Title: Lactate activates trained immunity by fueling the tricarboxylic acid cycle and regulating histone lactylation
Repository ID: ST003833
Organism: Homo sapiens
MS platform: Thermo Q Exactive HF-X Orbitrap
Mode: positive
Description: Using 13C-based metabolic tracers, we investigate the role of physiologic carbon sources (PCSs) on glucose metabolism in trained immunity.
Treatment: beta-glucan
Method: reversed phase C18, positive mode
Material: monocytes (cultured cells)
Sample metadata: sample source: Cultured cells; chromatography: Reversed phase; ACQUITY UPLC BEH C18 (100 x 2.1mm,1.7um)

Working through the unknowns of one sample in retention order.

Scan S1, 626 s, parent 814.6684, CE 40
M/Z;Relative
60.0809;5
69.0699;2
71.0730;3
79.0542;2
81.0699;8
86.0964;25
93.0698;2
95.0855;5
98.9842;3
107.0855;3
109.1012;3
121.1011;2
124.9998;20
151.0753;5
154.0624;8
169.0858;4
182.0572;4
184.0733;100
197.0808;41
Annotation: Small ions: 86.0964 C5H12N+, 81.0699 C6H9+. The spectrum may be mixed.

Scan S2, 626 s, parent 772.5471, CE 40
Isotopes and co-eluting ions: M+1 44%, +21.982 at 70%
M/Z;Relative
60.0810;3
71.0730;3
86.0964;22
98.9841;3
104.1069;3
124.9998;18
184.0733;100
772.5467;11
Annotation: Likely the lipid PC 34:3;O (C42H78NO9P, [M+H]+). Confidence 0.87.
Peak formulas, by exact mass: 772.5467 C42H79NO9P+ (precursor) | 86.0964 C5H12N+

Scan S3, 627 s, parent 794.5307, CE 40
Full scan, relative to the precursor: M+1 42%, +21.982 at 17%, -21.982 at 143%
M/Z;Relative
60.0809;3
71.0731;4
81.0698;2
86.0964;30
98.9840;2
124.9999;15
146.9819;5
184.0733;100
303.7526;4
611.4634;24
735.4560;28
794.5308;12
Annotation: Ion formula probably C42H78NNaO9P+. This ion alone may not settle the call. Confidence 0.85.
Peak formulas, by exact mass: 794.5308 C42H78NNaO9P+ (precursor) | 735.4560 C39H69NaO9P+ loss of C3H9N | 146.9819 C2H5NaO4P+ | 86.0964 C5H12N+

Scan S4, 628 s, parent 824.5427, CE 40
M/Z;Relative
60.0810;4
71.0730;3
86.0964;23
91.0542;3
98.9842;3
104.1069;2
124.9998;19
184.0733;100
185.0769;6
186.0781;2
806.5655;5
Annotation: Ion formula probably C45H79NO10P+. The spectrum may be mixed.
Peak formulas, by exact mass: 86.0964 C5H12N+ | 60.0810 C3H10N+

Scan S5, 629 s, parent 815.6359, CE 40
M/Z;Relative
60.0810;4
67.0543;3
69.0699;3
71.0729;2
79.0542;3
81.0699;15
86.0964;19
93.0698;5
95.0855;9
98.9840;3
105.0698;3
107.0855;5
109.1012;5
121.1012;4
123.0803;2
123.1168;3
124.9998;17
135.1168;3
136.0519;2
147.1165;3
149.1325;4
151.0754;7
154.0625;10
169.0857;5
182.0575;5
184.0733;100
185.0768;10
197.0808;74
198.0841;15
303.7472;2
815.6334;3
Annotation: Likely the lipid PC 38:2 (C46H88NO8P, [M+H]+). The selected precursor is its M+1 isotope peak. Confidence 0.84. The spectrum may be mixed.

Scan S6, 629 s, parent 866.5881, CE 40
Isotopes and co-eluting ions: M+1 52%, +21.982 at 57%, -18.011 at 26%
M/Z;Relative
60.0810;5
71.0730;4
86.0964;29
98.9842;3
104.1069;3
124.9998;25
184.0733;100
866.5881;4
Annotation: A weak lead: PC 40:6;O2, C48H84NO10P, [M+H]+. Confidence 0.70.
Peak formulas, by exact mass: 866.5881 C48H85NO10P+ (precursor) | 86.0964 C5H12N+ | 60.0810 C3H10N+

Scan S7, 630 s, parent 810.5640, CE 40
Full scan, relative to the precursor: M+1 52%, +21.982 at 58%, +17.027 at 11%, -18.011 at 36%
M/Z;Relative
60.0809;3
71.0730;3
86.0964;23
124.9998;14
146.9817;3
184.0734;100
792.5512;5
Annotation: Ion formula probably C45H81NO9P+.
Peak formulas, by exact mass: 792.5512 C45H79NO8P+ loss of H2O | 86.0964 C5H12N+

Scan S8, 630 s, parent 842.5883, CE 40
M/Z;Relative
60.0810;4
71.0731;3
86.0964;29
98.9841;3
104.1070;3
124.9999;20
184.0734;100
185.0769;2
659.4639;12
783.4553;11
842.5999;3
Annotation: A weak lead: PC 38:4;O2, C46H84NO10P, [M+H]+. Confidence 0.68. The spectrum may be mixed.
Peak formulas, by exact mass: 842.5999 C46H85NO10P+ (precursor) | 659.4639 C36H68O8P+ | 86.0964 C5H12N+

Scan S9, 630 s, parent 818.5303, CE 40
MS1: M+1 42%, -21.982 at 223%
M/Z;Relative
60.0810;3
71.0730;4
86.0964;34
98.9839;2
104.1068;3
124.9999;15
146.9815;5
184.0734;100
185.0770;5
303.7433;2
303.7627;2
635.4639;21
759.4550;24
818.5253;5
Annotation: Ion formula probably C46H77NO9P+. This ion alone may not settle the call. Confidence 0.74.
Peak formulas, by exact mass: 818.5253 C46H77NO9P+ (precursor) | 86.0964 C5H12N+

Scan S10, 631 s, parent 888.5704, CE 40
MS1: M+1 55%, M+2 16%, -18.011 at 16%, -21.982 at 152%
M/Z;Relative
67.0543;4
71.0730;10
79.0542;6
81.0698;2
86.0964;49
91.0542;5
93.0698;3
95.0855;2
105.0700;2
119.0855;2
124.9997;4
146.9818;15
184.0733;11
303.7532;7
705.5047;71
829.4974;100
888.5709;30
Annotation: Ion formula probably C48H84NNaO10P+. Class: Glycerophospholipids. Confidence 0.69.
Peak formulas, by exact mass: 888.5709 C48H84NNaO10P+ (precursor) | 829.4974 C45H75NaO10P+ loss of C3H9N | 146.9818 C2H5NaO4P+ | 91.0542 C7H7+ | 86.0964 C5H12N+ | 79.0542 C6H7+ | 67.0543 C5H7+

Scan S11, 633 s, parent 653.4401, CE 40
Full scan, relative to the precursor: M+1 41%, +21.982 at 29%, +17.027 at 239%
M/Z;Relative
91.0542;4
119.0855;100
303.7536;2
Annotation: Ion formula probably C40H61O7+. This ion alone may not settle the call. Confidence 0.75.
Peak formulas, by exact mass: 119.0855 C9H11+ | 91.0542 C7H7+

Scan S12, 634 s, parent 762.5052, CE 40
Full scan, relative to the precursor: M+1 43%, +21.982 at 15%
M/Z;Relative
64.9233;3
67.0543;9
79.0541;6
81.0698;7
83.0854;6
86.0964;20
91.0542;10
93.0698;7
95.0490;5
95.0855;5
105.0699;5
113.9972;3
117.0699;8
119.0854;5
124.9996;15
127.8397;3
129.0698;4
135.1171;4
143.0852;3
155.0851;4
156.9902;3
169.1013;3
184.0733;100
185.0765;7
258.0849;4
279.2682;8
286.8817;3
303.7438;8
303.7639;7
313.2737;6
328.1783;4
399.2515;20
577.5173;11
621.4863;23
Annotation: Ion formula probably C43H73NO8P+. The call may need more than this one scan. Confidence 0.64.
Peak formulas, by exact mass: 577.5173 C37H69O4+ | 313.2737 C19H37O3+ | 279.2682 C19H35O+ | 155.0851 C12H11+ | 129.0698 C10H9+ | 119.0854 C9H11+ | 117.0699 C9H9+ | 105.0699 C8H9+ | 95.0855 C7H11+ | 95.0490 C6H7O+ | 93.0698 C7H9+ | 91.0542 C7H7+ | 86.0964 C5H12N+ | 83.0854 C6H11+ | 81.0698 C6H9+ | 79.0541 C6H7+ | 67.0543 C5H7+

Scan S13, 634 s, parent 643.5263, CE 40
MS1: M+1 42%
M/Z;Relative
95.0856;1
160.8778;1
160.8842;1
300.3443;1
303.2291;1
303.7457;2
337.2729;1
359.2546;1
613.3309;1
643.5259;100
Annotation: The ion is C39H72NaO5+. A better scan would help confirm this.

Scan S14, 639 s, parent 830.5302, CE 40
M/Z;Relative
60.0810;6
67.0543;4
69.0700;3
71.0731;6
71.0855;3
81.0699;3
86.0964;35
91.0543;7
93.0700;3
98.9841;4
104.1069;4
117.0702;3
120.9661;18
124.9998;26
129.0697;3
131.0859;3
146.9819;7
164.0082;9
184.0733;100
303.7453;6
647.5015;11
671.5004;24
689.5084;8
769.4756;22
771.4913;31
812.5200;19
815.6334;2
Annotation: Small ions: 91.0543 C7H7+, 86.0964 C5H12N+, 60.0810 C3H10N+. The spectrum may be mixed.

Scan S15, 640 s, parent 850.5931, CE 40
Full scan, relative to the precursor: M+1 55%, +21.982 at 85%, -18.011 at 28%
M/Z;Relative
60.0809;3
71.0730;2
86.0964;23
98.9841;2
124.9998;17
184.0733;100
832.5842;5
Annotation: Ion C48H85NO9P+, likely [M+H]+ of C48H84NO9P; structure open. Class: Glycerophospholipids. Confidence 0.89.
Peak formulas, by exact mass: 832.5842 C48H83NO8P+ loss of H2O | 86.0964 C5H12N+
